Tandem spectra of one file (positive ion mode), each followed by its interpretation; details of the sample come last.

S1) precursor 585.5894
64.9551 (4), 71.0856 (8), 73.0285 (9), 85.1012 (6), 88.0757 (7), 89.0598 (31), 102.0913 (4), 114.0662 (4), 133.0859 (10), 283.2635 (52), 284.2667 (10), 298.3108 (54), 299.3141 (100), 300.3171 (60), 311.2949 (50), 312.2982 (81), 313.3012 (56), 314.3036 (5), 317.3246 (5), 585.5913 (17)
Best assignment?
Fragments with one fitting formula: 133.0859 C6H13O3+, 89.0598 C4H9O2+, 88.0757 C4H10NO+, 85.1012 C6H13+, 73.0285 C3H5O2+, 71.0856 C5H11+. Possible markers: 89.0598 (polyethylene glycol unit). Formula: undetermined. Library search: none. tR 10.4 min. Energy setting: 35.

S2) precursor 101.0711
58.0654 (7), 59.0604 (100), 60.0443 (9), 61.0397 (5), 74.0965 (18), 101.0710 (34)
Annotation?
Likely formula C4H8N2O ([M+H]+, ion C4H9N2O+). tR 10.4 min. Energy setting: 35.
Peaks:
58.0654 C3H8N+
59.0604 C2H7N2+
60.0443 C2H6NO+
101.0710 C4H9N2O+ precursor
Ranked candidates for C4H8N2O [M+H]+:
N-(1-aminoethenyl)acetamide, C=C(N)NC(C)=O, p=19%
N-(methyliminomethyl)acetamide, CN=CNC(C)=O, p=7%
none of these, p=74%

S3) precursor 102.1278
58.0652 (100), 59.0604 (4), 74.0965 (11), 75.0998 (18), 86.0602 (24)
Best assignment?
Likely Triethylamine, CCN(CC)CC (C6H15N, [M+H]+). tR 10.4 min. Energy setting: 35.
Peaks:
58.0652 C3H8N+
74.0965 C4H12N+
Ranked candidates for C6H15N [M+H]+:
Triethylamine, CCN(CC)CC, p=77%
none of these, p=23%

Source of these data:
Instrument: Thermo Orbitrap Exploris 480
Preparation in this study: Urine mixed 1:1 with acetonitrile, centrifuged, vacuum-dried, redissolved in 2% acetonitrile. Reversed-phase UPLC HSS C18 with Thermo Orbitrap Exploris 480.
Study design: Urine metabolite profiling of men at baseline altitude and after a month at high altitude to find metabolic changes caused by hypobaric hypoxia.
Run type: pooled QC
Sample: chromatography: Reversed phase; ACQUITY UPLC HSS C18 (100 x 2.1mm,1.8um); sample source: Solvent Mixture
Study: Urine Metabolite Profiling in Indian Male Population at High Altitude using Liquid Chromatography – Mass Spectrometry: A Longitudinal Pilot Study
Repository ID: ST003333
